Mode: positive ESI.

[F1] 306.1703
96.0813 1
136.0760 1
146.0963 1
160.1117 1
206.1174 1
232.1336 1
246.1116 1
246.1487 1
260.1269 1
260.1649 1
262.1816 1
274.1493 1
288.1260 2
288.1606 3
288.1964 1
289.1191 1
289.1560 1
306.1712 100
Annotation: The ion is C17H24NO4+. A better scan would help confirm this. Retention time: 39 s.

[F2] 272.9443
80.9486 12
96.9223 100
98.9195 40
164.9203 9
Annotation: Likely inorganic or metal-containing ion. Retention time: 35 s.

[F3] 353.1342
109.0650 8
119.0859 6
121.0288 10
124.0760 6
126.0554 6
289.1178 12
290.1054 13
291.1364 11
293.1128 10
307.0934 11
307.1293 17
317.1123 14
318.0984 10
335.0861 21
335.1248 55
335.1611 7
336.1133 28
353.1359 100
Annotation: Ion formula probably C16H21N2O7+. Retention time: 71 s.
Peaks: 109.0650: C7H9O+; 119.0859: C9H11+; 121.0288: C7H5O2+; 124.0760: C7H10NO+; 126.0554: C6H8NO2+; 289.1178: C12H19NO7+•; 307.0934: C14H15N2O6+ loss of C2H6O; 307.1293: C15H19N2O5+ loss of CH2O2; 318.0984: C16H16NO6+ loss of H2O + NH3; 335.1248: C16H19N2O6+ loss of H2O; 353.1359: C16H21N2O7+ precursor

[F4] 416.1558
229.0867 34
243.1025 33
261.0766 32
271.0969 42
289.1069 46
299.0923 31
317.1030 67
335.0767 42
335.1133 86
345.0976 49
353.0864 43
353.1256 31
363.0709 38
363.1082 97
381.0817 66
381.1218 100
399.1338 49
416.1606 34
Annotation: Likely formula C18H22O10 ([M+NH4]+, ion C18H26NO10+). Retention time: 42 s.
Peaks: 243.1025: C15H15O3+ loss of C3H11NO7; 271.0969: C16H15O4+ loss of C2H11NO6; 299.0923: C17H15O5+ loss of CH11NO5; 317.1030: C17H17O6+ loss of CH9NO4; 335.0767: C16H15O8+ loss of C2H11NO2; 335.1133: C17H19O7+ loss of CH7NO3; 345.0976: C18H17O7+ loss of H9NO3; 353.1256: C17H21O8+ loss of CH5NO2; 363.1082: C18H19O8+ loss of 2 H2O + NH3; 416.1606: C18H26NO10+ precursor

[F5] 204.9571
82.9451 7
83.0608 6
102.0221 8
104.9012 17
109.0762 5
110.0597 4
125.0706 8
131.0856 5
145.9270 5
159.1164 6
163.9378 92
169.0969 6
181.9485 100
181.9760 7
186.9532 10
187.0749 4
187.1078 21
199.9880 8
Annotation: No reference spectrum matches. Formula: undetermined. Retention time: 36 s.

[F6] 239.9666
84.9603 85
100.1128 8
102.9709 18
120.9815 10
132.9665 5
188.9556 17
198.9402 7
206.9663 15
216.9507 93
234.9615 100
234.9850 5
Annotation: Likely inorganic or metal-containing ion. Retention time: 34 s.

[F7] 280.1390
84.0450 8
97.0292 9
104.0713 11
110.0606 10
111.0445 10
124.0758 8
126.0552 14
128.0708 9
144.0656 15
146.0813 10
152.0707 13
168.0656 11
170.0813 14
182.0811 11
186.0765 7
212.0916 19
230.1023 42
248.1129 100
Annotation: Likely formula C11H21NO7 ([M+H]+, ion C11H22NO7+). Retention time: 53 s.

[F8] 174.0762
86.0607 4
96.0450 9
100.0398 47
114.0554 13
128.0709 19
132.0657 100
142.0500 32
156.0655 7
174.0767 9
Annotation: Likely formula C7H11NO4 ([M+H]+, ion C7H12NO4+). Retention time: 91 s.
Peaks: 86.0607: C4H8NO+ loss of C3H4O3; 96.0450: C5H6NO+ loss of C2H6O3; 100.0398: C4H6NO2+ loss of C3H6O2; 114.0554: C5H8NO2+ loss of C2H4O2; 128.0709: C6H10NO2+ loss of CH2O2; 132.0657: C5H10NO3+ loss of C2H2O; 142.0500: C6H8NO3+ loss of CH4O; 156.0655: C7H10NO3+ loss of H2O; 174.0767: C7H12NO4+ precursor

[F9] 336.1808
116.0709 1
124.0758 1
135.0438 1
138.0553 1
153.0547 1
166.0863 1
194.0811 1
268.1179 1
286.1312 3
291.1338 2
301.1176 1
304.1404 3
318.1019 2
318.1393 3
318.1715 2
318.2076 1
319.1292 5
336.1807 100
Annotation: Ion formula probably C18H26NO5+. Retention time: 42 s.

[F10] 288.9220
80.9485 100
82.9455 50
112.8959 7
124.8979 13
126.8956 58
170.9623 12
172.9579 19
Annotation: Likely inorganic or metal-containing ion. Retention time: 35 s.

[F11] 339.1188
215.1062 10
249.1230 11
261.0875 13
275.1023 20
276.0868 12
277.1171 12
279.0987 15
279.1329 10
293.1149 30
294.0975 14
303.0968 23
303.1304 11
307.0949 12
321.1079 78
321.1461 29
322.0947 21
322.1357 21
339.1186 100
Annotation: Likely formula C15H18N2O7 ([M+H]+, ion C15H19N2O7+). Retention time: 85 s.

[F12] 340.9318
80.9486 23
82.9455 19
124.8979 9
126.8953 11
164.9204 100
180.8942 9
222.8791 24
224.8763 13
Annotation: Likely inorganic or metal-containing ion. Retention time: 35 s.

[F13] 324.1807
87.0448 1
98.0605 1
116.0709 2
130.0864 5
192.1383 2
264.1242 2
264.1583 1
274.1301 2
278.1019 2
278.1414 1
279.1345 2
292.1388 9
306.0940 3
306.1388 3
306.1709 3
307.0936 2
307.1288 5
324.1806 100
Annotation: Ion formula probably C17H26NO5+. Another ion of the same compound would help confirm this. Retention time: 40 s.

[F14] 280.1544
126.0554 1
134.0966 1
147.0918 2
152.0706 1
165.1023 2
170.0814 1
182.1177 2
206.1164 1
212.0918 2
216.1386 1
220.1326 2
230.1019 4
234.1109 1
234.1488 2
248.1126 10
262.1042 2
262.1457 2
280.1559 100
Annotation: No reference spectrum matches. Formula: undetermined. Mass differences fit H2O to 262.1457, CH2O2 to 234.1488, C5H8 to 212.0918, C6H10O4 to 134.0966. By mass alone: 147.0918 C9H11N2+, 134.0966 C9H12N+, 126.0554 C6H8NO2+. Retention time: 37 s.

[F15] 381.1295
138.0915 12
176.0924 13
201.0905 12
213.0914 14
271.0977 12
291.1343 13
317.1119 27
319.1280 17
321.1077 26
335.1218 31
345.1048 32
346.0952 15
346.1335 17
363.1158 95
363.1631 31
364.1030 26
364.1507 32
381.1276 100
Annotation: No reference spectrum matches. Formula: undetermined. By mass alone: 138.0915 C8H12NO+. Retention time: 122 s.

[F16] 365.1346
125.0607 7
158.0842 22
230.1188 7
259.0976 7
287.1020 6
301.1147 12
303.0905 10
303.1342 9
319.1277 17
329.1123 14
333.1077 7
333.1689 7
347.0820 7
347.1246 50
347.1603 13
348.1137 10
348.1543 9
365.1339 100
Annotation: Ion formula probably C17H21N2O7+. Retention time: 129 s.
Peaks: 125.0607: C7H9O2+; 158.0842: C10H10N2+•; 230.1188: C14H16NO2+ loss of C3H5NO5; 259.0976: C15H15O4+ loss of C2H6N2O3; 287.1020: C12H17NO7+•; 347.1246: C17H19N2O6+ loss of H2O; 365.1339: C17H21N2O7+ precursor

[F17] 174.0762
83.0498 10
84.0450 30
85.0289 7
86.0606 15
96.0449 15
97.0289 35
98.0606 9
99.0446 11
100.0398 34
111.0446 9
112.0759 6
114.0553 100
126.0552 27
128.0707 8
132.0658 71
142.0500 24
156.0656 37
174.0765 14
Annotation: The ion is C7H12NO4+. A better scan would help confirm this. Retention time: 56 s.
Peaks: 83.0498: C5H7O+ loss of C2H5NO3; 84.0450: C4H6NO+ loss of C3H6O3; 85.0289: C4H5O2+ loss of C3H7NO2; 86.0606: C4H8NO+ loss of C3H4O3; 96.0449: C5H6NO+ loss of C2H6O3; 97.0289: C5H5O2+ loss of C2H7NO2; 98.0606: C5H8NO+ loss of C2H4O3; 99.0446: C5H7O2+ loss of C2H5NO2; 100.0398: C4H6NO2+ loss of C3H6O2; 111.0446: C6H7O2+ loss of CH5NO2; 112.0759: C6H10NO+ loss of CH2O3; 114.0553: C5H8NO2+ loss of C2H4O2; 126.0552: C6H8NO2+ loss of CH4O2; 128.0707: C6H10NO2+ loss of CH2O2; 132.0658: C5H10NO3+ loss of C2H2O; 142.0500: C6H8NO3+ loss of CH4O; 156.0656: C7H10NO3+ loss of H2O; 174.0765: C7H12NO4+ precursor

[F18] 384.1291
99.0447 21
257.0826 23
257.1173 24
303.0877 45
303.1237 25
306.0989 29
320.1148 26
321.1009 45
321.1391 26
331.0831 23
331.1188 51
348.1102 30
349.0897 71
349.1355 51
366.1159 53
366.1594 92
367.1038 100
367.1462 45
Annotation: Ion formula probably C17H22NO9+. Retention time: 118 s.
Peaks: 99.0447: C5H7O2+; 257.0826: C15H13O4+ loss of C2H9NO5; 303.0877: C16H15O6+ loss of CH7NO3; 306.0989: C15H16NO6+ loss of C2H6O3; 320.1148: C16H18NO6+ loss of CH2O2 + H2O; 331.0831: C17H15O7+ loss of 2 H2O + NH3; 348.1102: C17H18NO7+ loss of 2 H2O; 367.1038: C17H19O9+ loss of NH3

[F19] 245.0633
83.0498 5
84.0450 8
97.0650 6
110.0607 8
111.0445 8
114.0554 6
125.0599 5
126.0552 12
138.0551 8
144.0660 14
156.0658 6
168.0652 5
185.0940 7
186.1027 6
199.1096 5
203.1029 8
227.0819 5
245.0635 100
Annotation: Ion formula probably C8H14NaO7+. Another ion of the same compound would help confirm this. Retention time: 57 s.

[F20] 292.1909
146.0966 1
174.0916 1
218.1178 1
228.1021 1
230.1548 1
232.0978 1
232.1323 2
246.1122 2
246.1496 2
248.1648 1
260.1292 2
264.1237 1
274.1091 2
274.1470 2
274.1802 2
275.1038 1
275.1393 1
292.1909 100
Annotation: Ion formula probably C17H26NO3+. This spectrum alone may not be enough to confirm it. Retention time: 41 s.

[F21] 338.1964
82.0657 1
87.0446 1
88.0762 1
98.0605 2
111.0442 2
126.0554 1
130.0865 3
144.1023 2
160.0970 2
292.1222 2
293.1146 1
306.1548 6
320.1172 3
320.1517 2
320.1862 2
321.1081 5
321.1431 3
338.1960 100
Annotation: Ion formula probably C18H28NO5+. Another ion of the same compound would help confirm this. Retention time: 42 s.
Peaks: 82.0657: C5H8N+; 87.0446: C4H7O2+; 88.0762: C4H10NO+; 98.0605: C5H8NO+; 111.0442: C6H7O2+; 126.0554: C6H8NO2+; 130.0865: C6H12NO2+; 144.1023: C7H14NO2+ loss of C11H14O3; 160.0970: C7H14NO3+ loss of C11H14O2; 320.1862: C18H26NO4+ loss of H2O; 338.1960: C18H28NO5+ precursor

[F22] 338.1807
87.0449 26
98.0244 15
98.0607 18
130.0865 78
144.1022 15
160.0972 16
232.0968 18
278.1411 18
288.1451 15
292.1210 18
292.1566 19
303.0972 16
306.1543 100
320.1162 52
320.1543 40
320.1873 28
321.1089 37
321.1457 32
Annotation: Ion formula probably C14H28NO8+. A better scan would help confirm this. Retention time: 39 s.

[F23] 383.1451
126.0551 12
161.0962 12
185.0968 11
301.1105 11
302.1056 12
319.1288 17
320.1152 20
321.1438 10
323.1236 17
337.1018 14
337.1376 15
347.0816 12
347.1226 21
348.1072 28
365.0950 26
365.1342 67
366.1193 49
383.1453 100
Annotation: Ion formula probably C17H23N2O8+. Retention time: 118 s.

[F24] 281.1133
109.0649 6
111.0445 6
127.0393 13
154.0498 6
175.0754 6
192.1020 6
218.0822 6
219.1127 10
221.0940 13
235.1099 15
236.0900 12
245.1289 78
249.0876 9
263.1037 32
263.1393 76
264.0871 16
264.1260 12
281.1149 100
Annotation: Ion formula probably C13H17N2O5+. This spectrum alone may not be enough to confirm it. Retention time: 117 s.

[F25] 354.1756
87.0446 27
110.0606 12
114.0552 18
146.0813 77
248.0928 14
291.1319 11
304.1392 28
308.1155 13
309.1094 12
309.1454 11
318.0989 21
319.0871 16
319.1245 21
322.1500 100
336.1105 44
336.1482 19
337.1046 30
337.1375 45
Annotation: Likely formula C14H27NO9 ([M+H]+, ion C14H28NO9+). Retention time: 123 s.

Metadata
Source given for the study: environmental samples
Acquired on: Q Exactive
Study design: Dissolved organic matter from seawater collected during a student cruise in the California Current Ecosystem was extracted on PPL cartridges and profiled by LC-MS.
Extract: solid-phase extraction, PPL cartridge
Setting: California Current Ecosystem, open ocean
Material: seawater dissolved organic matter
Dataset: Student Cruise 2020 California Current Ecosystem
